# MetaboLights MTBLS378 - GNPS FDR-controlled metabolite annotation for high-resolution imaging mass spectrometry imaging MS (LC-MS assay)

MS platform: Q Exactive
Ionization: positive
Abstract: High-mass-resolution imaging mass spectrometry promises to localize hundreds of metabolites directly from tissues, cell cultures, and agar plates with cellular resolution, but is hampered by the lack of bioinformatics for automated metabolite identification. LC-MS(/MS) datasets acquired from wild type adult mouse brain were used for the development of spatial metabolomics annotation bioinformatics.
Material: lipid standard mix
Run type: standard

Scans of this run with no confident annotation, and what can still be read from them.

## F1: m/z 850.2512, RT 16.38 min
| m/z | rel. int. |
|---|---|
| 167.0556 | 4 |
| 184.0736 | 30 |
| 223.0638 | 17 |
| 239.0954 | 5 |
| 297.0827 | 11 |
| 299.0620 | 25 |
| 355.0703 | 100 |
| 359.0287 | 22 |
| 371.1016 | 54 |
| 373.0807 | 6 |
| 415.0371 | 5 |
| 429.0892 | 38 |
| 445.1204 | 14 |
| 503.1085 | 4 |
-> Likely siloxane background ion. Confidence 0.95.

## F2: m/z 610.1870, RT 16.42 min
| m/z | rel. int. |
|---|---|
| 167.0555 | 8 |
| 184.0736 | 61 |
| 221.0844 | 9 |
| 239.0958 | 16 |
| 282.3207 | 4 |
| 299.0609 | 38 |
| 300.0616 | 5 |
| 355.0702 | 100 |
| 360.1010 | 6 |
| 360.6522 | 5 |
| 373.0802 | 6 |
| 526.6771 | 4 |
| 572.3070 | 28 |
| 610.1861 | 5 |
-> Likely siloxane background ion. Confidence 0.95.

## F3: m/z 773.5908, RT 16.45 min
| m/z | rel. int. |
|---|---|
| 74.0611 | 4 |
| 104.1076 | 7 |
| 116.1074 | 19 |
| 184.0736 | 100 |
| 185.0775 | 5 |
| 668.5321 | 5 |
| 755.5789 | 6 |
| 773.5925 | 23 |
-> Low-mass fragments fit 116.1074 C6H14NO+, 104.1076 C5H14NO+.

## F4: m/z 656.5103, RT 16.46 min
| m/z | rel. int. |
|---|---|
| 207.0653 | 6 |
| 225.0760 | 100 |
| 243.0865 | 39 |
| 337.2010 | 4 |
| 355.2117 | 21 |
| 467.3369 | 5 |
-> Ion C37H70NO8+, likely [M+NH4]+ of C37H66O8; structure open. Confidence 0.78.
Peak assignments: m/z 467.3369 C27H47O6+ | m/z 355.2117 C19H31O6+ | m/z 337.2010 C19H29O5+ | m/z 243.0865 C11H15O6+ | m/z 225.0760 C11H13O5+ | m/z 207.0653 C11H11O4+

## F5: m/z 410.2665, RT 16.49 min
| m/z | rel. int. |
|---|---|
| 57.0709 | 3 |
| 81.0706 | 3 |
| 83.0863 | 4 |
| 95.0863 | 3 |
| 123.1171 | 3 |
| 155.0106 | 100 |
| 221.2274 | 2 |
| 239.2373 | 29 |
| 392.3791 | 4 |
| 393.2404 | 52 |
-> Tentative composition C19H41NO6P+. This ion alone may not settle the call. Confidence 0.55.
Peak assignments: m/z 393.2404 C19H38O6P+ (loss of NH3) | m/z 239.2373 C16H31O+ | m/z 155.0106 C3H8O5P+

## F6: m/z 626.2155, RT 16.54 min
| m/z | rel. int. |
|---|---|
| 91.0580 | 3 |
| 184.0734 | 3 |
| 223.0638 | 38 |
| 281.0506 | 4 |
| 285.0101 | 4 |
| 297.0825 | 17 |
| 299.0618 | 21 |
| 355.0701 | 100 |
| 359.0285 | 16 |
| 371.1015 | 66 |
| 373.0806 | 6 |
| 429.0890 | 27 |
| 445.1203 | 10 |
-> Likely siloxane background ion. Confidence 0.95.

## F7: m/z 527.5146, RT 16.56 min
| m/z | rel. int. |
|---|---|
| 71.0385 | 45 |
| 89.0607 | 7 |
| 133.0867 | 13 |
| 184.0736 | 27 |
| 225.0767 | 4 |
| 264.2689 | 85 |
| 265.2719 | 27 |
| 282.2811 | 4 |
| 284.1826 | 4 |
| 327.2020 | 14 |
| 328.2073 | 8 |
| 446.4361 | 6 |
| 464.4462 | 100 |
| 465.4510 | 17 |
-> Probably Cer 32:1;O2, C32H63NO3, as [M+NH4]+. Confidence 0.71.
Peak assignments: m/z 464.4462 C30H58NO2+ (loss of C2H9NO) | m/z 446.4361 C30H56NO+ (loss of C2H11NO2) | m/z 264.2689 C18H34N+

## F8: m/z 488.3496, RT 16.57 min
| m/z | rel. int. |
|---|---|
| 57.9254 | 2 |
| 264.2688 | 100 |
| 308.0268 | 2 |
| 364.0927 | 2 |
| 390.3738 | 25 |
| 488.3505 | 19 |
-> Tentatively the lipid CerP 26:1;O2 (C26H52NO6P, [M+H-H2O]+). Confidence 0.58.
Peak assignments: m/z 488.3505 precursor | m/z 390.3738 C26H48NO+ (loss of H3PO4) | m/z 264.2688 C18H34N+

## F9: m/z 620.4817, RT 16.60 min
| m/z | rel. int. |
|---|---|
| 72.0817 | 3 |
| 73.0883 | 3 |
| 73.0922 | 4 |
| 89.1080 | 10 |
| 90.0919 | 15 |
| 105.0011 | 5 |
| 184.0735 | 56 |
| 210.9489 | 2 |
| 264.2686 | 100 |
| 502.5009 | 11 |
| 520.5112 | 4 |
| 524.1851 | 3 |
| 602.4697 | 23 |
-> Tentative formulas, best first: C37H67NO4P+ (73% of fragment height). Low-mass fragments fit 90.0919 C4H12NO+, 89.1080 C4H13N2+.

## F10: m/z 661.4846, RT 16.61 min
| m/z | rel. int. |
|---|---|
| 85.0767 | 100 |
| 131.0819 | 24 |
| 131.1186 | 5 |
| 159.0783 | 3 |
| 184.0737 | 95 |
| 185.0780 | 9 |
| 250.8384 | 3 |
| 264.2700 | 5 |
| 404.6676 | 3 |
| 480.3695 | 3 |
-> Low-mass fragments fit 131.0819 C5H11N2O2+, 85.0767 C4H9N2+.

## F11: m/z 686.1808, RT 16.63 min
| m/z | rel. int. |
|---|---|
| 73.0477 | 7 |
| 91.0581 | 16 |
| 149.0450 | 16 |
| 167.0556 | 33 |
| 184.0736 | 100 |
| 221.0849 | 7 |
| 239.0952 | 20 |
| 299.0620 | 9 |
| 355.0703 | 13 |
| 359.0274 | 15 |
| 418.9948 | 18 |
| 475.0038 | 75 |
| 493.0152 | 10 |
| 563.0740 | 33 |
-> Likely siloxane background ion. This scan alone may not settle the call. Confidence 0.93.

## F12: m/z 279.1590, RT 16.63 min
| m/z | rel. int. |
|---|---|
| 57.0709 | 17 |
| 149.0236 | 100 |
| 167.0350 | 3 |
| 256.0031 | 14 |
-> Tentatively Dibutyl phthalate, CCCCOC(=O)c1ccccc1C(=O)OCCCC or a related isomer (C16H22O4, [M+H]+). Likely class: Benzene and substituted derivatives. Confidence 0.55.
Structure candidates for C16H22O4 [M+H]+, most likely first: 55% Dibutyl phthalate, CCCCOC(=O)c1ccccc1C(=O)OCCCC | 11% Diisobutyl phthalate, CC(C)COC(=O)c1ccccc1C(=O)OCC(C)C | 34% other
Peak assignments: m/z 149.0236 C8H5O3+ | m/z 57.0709 C4H9+

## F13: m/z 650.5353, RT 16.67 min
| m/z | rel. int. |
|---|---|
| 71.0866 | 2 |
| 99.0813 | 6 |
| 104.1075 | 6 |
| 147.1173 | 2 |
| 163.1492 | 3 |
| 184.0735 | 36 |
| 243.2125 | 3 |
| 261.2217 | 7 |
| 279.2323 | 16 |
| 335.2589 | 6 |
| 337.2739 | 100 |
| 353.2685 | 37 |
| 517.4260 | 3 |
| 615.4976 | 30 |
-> Losses from the precursor: H2O + NH3 to 615.4976. Low-mass fragments fit 104.1075 C5H14NO+.

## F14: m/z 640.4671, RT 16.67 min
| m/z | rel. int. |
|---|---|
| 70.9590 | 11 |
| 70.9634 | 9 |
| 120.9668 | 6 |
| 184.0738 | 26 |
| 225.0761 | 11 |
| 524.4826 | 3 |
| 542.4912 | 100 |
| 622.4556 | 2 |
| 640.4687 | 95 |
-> Tentative composition C34H68NNaO6P+. Confidence 0.76.
Peak assignments: m/z 640.4687 precursor | m/z 542.4912 C34H65NNaO2+ (loss of H3PO4)

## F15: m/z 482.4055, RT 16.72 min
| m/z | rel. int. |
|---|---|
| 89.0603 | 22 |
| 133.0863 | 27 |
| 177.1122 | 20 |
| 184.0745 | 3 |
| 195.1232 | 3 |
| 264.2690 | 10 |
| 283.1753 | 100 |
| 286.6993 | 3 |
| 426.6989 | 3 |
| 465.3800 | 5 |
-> Ion C25H56NO7+, likely [M+NH4]+ of C25H52O7; structure open. Confidence 0.85.
Structure candidates for C25H52O7 [M+NH4]+, most likely first: 15% CCCCCCCCCCCCCOCCOCCOCCOCCOCCOCCO | 8% CCCCCCCCCCCC(C)OCCOCCOCCOCCOCCOCCO (in silico) | 77% other
Peak assignments: m/z 465.3800 C25H53O7+ (loss of NH3) | m/z 283.1753 C12H27O7+ | m/z 264.2690 C18H34N+

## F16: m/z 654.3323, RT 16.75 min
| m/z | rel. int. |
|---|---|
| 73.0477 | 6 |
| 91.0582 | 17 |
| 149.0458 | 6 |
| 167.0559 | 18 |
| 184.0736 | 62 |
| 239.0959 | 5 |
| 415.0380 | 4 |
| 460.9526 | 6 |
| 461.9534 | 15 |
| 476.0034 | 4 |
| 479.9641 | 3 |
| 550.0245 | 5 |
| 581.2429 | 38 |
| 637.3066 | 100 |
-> Tentative composition C33H54NO8P2+. This scan alone may not settle the call. Confidence 0.76.
Peak assignments: m/z 637.3066 C33H51O8P2+ (loss of NH3) | m/z 581.2429 C29H43O8P2+ (loss of C4H11N) | m/z 239.0959 C9H21O3P2+

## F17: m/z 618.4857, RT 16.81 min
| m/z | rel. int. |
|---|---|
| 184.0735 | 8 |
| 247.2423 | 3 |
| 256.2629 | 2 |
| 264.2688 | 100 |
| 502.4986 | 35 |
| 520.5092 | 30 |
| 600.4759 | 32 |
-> Probably CerP 34:1;O2, C34H68NO6P, as [M+H]+. Confidence 0.79.
Peak assignments: m/z 600.4759 C34H67NO5P+ (loss of H2O) | m/z 520.5092 C34H66NO2+ (loss of H3PO4) | m/z 264.2688 C18H34N+

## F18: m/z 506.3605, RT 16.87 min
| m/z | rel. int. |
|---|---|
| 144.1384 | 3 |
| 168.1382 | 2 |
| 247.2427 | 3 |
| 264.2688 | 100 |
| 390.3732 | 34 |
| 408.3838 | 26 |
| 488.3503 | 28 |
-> Probably CerP 26:1;O2, C26H52NO6P, as [M+H]+. Confidence 0.80.
Peak assignments: m/z 488.3503 C26H51NO5P+ (loss of H2O) | m/z 408.3838 C26H50NO2+ (loss of H3PO4) | m/z 264.2688 C18H34N+

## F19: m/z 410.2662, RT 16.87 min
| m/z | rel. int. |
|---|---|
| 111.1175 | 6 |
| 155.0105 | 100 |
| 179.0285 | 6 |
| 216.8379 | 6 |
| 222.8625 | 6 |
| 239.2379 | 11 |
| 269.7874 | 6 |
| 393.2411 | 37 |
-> Tentative formulas, best first: C19H41NO6P+ (69% of fragment height); C24H37NNaO3+ (69% of fragment height). Assuming C19H41NO6P+: fragment formulas: 393.2411 C19H38O6P+, 239.2379 C16H31O+, 155.0105 C3H8O5P+, 111.1175 C8H15+. Losses from the precursor: NH3 to 393.2411.

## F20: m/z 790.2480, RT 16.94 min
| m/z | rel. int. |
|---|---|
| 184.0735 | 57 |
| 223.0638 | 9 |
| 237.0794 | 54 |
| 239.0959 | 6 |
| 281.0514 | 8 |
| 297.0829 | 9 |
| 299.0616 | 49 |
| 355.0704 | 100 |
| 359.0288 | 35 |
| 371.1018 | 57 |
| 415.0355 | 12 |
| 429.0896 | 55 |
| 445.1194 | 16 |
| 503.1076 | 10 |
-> Likely siloxane background ion. Confidence 0.95.

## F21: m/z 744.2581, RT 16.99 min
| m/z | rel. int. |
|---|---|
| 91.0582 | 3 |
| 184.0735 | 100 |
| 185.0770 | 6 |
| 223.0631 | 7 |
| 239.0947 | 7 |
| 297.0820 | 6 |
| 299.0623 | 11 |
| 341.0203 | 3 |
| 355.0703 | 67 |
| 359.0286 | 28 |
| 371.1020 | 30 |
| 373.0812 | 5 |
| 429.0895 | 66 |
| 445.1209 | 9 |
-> Likely siloxane background ion. This scan alone may not settle the call. Confidence 0.93.

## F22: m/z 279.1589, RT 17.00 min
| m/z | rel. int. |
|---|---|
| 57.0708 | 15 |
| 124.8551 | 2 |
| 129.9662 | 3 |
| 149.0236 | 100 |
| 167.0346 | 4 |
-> Ion C16H23O4+, likely [M+H]+ of C16H22O4; structure open. Likely class: Benzene and substituted derivatives. Confidence 0.99.
Structure candidates for C16H22O4 [M+H]+, most likely first: 28% Diisobutyl phthalate, CC(C)COC(=O)c1ccccc1C(=O)OCC(C)C | 16% Dibutyl phthalate, CCCCOC(=O)c1ccccc1C(=O)OCCCC | 3% MEHP, CCCCC(CC)COC(=O)c1ccccc1C(=O)O | 53% other
Peak assignments: m/z 149.0236 C8H5O3+ | m/z 57.0708 C4H9+

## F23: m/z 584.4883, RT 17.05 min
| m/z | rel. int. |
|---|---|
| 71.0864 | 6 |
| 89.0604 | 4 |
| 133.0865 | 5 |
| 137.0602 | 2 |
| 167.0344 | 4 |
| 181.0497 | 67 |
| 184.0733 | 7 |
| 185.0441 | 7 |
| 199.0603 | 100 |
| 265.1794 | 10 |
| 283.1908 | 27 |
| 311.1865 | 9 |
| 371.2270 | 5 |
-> Tentative composition C34H66NO6+. This spectrum alone may not be enough to confirm it. Confidence 0.67.
Peak assignments: m/z 311.1865 C17H27O5+ | m/z 283.1908 C16H27O4+ | m/z 199.0603 C9H11O5+ | m/z 185.0441 C8H9O5+ | m/z 181.0497 C9H9O4+ | m/z 167.0344 C8H7O4+ | m/z 71.0864 C5H11+

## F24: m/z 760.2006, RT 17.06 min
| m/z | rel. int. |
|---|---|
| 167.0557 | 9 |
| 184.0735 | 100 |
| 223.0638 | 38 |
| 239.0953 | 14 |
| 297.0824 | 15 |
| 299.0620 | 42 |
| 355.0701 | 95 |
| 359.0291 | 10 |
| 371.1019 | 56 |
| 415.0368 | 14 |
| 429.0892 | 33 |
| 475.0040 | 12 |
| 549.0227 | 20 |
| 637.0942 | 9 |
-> Likely siloxane background ion. This scan alone may not settle the call. Confidence 0.93.

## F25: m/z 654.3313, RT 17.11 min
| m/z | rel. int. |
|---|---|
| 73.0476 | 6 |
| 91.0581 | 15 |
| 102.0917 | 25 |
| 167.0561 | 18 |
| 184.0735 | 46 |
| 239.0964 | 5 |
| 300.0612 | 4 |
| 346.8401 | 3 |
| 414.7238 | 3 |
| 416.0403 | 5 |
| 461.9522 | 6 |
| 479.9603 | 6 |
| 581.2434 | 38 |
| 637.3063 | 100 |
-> Tentative composition C33H54NO8P2+. This scan alone may not settle the call. Confidence 0.79.
Peak assignments: m/z 637.3063 C33H51O8P2+ (loss of NH3) | m/z 581.2434 C29H43O8P2+ (loss of C4H11N) | m/z 239.0964 C9H21O3P2+

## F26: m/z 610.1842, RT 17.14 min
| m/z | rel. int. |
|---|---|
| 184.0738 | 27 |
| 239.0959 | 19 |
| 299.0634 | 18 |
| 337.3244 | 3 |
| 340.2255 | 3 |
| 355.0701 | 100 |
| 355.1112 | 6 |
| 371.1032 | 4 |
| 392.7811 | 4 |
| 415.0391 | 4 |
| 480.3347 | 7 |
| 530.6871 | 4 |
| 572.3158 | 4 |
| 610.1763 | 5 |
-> Likely siloxane background ion. Confidence 0.95.

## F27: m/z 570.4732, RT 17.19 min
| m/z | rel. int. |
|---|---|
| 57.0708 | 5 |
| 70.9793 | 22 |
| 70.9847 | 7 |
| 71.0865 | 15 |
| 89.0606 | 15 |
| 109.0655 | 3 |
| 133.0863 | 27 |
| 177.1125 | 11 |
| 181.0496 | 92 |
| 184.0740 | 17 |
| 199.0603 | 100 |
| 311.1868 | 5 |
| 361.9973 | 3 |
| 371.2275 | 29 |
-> Ion C33H64NO6+, likely [M+NH4]+ of C33H60O6; structure open. This scan alone may not settle the call. Confidence 0.77.
Structure candidates for C33H60O6 [M+NH4]+, most likely first: 13% tris(2-ethylhexyl) cyclohexane-1,2,4-tricarboxylate, CCCCC(CC)COC(=O)C1CCC(C(=O)OCC(CC)CCCC)C(C(=O)OCC(CC)CCCC)C1 | 3% tris(2-ethylhexyl) cyclohexane-1,2,3-tricarboxylate, CCCCC(CC)COC(=O)C1CCCC(C(=O)OCC(CC)CCCC)C1C(=O)OCC(CC)CCCC | 3% tris(2-ethylhexyl) cyclohexane-1,3,5-tricarboxylate, CCCCC(CC)COC(=O)C1CC(C(=O)OCC(CC)CCCC)CC(C(=O)OCC(CC)CCCC)C1 | 3% tris(6-methylheptyl) cyclohexane-1,2,4-tricarboxylate, CC(C)CCCCCOC(=O)C1CCC(C(=O)OCCCCCC(C)C)C(C(=O)OCCCCCC(C)C)C1 | 3% trioctyl cyclohexane-1,2,4-tricarboxylate, CCCCCCCCOC(=O)C1CCC(C(=O)OCCCCCCCC)C(C(=O)OCCCCCCCC)C1 | 75% other
Peak assignments: m/z 311.1868 C17H27O5+ | m/z 199.0603 C9H11O5+ | m/z 181.0496 C9H9O4+ | m/z 71.0865 C5H11+ | m/z 57.0708 C4H9+

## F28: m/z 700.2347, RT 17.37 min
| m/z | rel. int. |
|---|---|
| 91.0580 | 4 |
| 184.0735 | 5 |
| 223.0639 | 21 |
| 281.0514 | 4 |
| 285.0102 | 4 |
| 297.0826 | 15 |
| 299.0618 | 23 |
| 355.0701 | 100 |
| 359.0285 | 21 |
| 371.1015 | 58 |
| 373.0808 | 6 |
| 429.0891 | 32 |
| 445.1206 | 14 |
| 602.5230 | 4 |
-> Likely siloxane background ion. Confidence 0.95.

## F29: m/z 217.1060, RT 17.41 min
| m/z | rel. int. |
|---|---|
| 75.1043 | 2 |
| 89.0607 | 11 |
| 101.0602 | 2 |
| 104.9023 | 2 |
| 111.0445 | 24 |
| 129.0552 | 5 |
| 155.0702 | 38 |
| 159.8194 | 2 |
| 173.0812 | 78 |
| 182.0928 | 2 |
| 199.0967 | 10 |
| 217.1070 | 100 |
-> Tentatively Lactone G (AA-DEG), O=C1CCCCC(=O)OCCOCCO1 or a related isomer (C10H16O5, [M+H]+). Confidence 0.64.
Structure candidates, most likely first: 32% Lactone G (AA-DEG), O=C1CCCCC(=O)OCCOCCO1 as [M+H]+ | 7% bis(2-hydroxyethyl) hexanedioate, O=C(CCCCC(=O)OCCO)OCCO as [M+H-H2O]+ | 6% 6-[2-(2-hydroxyethoxy)ethoxy]-6-oxohexanoic acid, O=C(O)CCCCC(=O)OCCOCCO as [M+H-H2O]+ | 55% other
Peak assignments: m/z 217.1070 precursor | m/z 199.0967 C10H15O4+ (loss of H2O) | m/z 173.0812 C8H13O4+ (loss of C2H4O) | m/z 155.0702 C8H11O3+ (loss of C2H6O2) | m/z 129.0552 C6H9O3+ (loss of C4H8O2) | m/z 111.0445 C6H7O2+ | m/z 89.0607 C4H9O2+
